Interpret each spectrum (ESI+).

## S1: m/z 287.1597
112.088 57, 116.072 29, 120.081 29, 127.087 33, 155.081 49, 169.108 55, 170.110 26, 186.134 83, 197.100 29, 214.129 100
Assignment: Small ions: 116.072 C5H10NO2+. RT = 3.8 min

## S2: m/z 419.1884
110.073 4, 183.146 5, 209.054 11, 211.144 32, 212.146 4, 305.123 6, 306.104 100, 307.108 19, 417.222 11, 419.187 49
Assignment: Ion C18H28N4NaO6+, likely [M+Na]+ of C18H28N4O6; structure open. RT = 3.8 min.
Annotated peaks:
- 419.187 = precursor
- 306.104 = C12H17N3NaO5+ (C6H11NO lost)
- 183.146 = C8H20N2NaO+
Chance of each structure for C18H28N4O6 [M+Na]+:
- CCC(C)C(NC(=O)C1CCCN1C(=O)CNC(=O)C1CCC(=O)N1)C(=O)O (in silico): 15%
- CC(C)CC(NC(=O)C1CCCN1C(=O)CNC(=O)C1CCC(=O)N1)C(=O)O (in silico): 5%
- not listed: 80%

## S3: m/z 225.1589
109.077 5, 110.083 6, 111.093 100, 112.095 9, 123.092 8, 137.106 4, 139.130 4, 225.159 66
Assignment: Ion formula C12H21N2O2+; adduct and structure open. A better scan would help confirm this. RT = 3.9 min.
Annotated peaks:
- 225.159 = precursor
- 123.092 = C7H11N2+ (C5H10O2 lost)
- 111.093 = C6H11N2+ (C6H10O2 lost)
- 109.077 = C6H9N2+ (C6H12O2 lost)

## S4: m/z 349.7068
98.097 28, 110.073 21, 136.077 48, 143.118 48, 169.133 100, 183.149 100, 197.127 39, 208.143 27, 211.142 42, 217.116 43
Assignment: Small ions: 98.097 C6H12N+. RT = 4.0 min

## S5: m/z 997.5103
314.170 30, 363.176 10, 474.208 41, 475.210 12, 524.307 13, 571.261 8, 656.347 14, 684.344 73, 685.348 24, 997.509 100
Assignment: Ion C46H69N12O13+, likely [M+H]+ of C46H68N12O13; structure open. RT = 4.0 min.
Chance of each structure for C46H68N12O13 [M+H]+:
- CC(C)CC(NC(=O)C1CCCN1C(=O)C(CCC(N)=O)NC(=O)C(Cc1cnc[nH]1)NC(=O)C1CCCN1C(=O)C1CCC(=O)N1)C(=O)N1CCCC1C(=O)N1CCCC1C(=O)NC(C(=O)O)C(C)O (in silico): 8%
- CCC(C)C(NC(=O)C1CCCN1C(=O)C(CCC(N)=O)NC(=O)C(Cc1cnc[nH]1)NC(=O)C1CCCN1C(=O)C1CCC(=O)N1)C(=O)N1CCCC1C(=O)N1CCCC1C(=O)NC(C(=O)O)C(C)O (in silico): 3%
- not listed: 89%

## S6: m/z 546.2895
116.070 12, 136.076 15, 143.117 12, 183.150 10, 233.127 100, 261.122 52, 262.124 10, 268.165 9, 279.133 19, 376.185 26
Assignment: Tentatively CC(N)C(=O)NC(C(=O)N1CCCC1C(=O)NC(Cc1ccc(O)cc1)C(=O)N1CCCC1C(=O)O)C(C)C or a related isomer (C27H39N5O7, [M+H]+). Likely class: Polypeptides. RT = 4.0 min.
Annotated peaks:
- 183.150 = C10H19N2O+
- 143.117 = C7H15N2O+
- 136.076 = C8H10NO+
- 116.070 = C5H10NO2+
Chance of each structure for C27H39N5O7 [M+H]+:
- CC(N)C(=O)NC(C(=O)N1CCCC1C(=O)NC(Cc1ccc(O)cc1)C(=O)N1CCCC1C(=O)O)C(C)C: 61%
- not listed: 39%

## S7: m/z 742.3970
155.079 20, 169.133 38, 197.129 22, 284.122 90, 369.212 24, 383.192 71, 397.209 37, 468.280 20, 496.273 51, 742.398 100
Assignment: Tentatively CCC(C)C(NC(=O)C(CCC(=O)O)NC(=O)CNC(=O)C1CCCN1C(=O)C(N)C(C)C)C(=O)NC(C(=O)NC(CCC(=O)O)C(=O)O)C(C)C or a related isomer (C33H55N7O12, [M+H]+). RT = 4.0 min.
Annotated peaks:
- 742.398 = precursor
- 197.129 = C10H17N2O2+
- 169.133 = C9H17N2O+
Chance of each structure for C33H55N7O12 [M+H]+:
- CCC(C)C(NC(=O)C(CCC(=O)O)NC(=O)CNC(=O)C1CCCN1C(=O)C(N)C(C)C)C(=O)NC(C(=O)NC(CCC(=O)O)C(=O)O)C(C)C: 57%
- CC(C)CC(NC(=O)C(CCC(=O)O)NC(=O)CNC(=O)C1CCCN1C(=O)C(N)C(C)C)C(=O)NC(C(=O)NC(CCC(=O)O)C(=O)O)C(C)C (in silico): 3%
- not listed: 40%

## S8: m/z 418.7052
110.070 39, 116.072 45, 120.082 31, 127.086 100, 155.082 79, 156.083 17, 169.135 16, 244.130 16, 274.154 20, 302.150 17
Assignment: Small ions: 116.072 C5H10NO2+. RT = 4.0 min

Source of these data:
Mass spectrometer: maxis
Study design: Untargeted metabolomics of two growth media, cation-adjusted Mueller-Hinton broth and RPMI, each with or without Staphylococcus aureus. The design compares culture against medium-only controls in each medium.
Preparation in this study: Untargeted reversed-phase C18 HRLC-MS/MS on a Bruker maxis instrument.
This injection: run type: medium control; medium: RPMI
Project: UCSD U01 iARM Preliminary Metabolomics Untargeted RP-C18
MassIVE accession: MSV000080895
